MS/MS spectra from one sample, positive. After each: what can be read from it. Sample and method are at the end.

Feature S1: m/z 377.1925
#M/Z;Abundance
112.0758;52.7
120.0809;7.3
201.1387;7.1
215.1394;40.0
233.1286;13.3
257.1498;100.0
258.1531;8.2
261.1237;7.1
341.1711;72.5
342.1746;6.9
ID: C16H29N2O8+; most likely C16H28N2O8 as [M+H]+. No structure assigned. Estimated probability 0.75. Retention time: 1.9 min.
Peaks: m/z 341.1711 C16H25N2O6+ (2 H2O lost) | m/z 261.1237 C14H17N2O3+ | m/z 257.1498 C12H21N2O4+ | m/z 233.1286 C13H17N2O2+ | m/z 215.1394 C10H19N2O3+ | m/z 201.1387 C13H17N2+ | m/z 120.0809 C8H10N+ | m/z 112.0758 C6H10NO+

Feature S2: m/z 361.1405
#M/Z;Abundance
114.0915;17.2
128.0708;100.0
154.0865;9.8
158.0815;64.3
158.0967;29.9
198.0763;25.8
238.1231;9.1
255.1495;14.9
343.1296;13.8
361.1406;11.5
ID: Losses from the precursor: H2O to 343.1296. Tentative formulas, best first: C18H21N2O6+, score 0.72. If right, neutral C18H20N2O6, [M+H]+. If C18H21N2O6+: main product ions: 343.1296 C18H19N2O5+, 255.1495 C16H19N2O+, 238.1231 C16H16NO+, 198.0763 C9H12NO4+, 158.0967 C11H12N+, 158.0815 C7H12NO3+, 154.0865 C8H12NO2+, 128.0708 C6H10NO2+, 114.0915 C6H12NO+. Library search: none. Retention time: 2.0 min.

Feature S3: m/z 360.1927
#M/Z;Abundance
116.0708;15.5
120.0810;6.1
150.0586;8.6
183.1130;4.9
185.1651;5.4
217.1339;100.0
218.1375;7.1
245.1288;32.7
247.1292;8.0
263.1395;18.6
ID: [M+H]+ of C19H25N3O4; probably Pro-Phe-Pro, O=C(NC(Cc1ccccc1)C(=O)N1CCCC1C(=O)O)C1CCCN1 or a near isomer. Estimated probability 0.72. Retention time: 2.2 min.
Peaks: m/z 263.1395 C14H19N2O3+ (C5H7NO lost) | m/z 245.1288 C14H17N2O2+ | m/z 217.1339 C13H17N2O+ | m/z 185.1651 C10H21N2O+ | m/z 183.1130 C9H15N2O2+ | m/z 120.0810 C8H10N+ | m/z 116.0708 C5H10NO2+
Structure candidates for C19H25N3O4 [M+H]+, most likely first: Pro-Phe-Pro, O=C(NC(Cc1ccccc1)C(=O)N1CCCC1C(=O)O)C1CCCN1 0.72 | Phe-Pro-Pro, NC(Cc1ccccc1)C(=O)N1CCCC1C(=O)N1CCCC1C(=O)O 0.08 | not listed 0.20

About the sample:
Sample origin: Rhodococcus sp. OK551
Mass spectrometer: Q Exactive
Study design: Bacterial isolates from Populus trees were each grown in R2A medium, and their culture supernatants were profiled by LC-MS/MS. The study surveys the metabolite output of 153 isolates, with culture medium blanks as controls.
Extract: methanol-water (1:1)
Material: culture supernatant
Medium: R2A
Method: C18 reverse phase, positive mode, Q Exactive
Strain: Rhodococcus sp. OK551
Data set: Populus trees 153 microbial isolates
Keywords: Populus tree, Plant-microbiome
Accession: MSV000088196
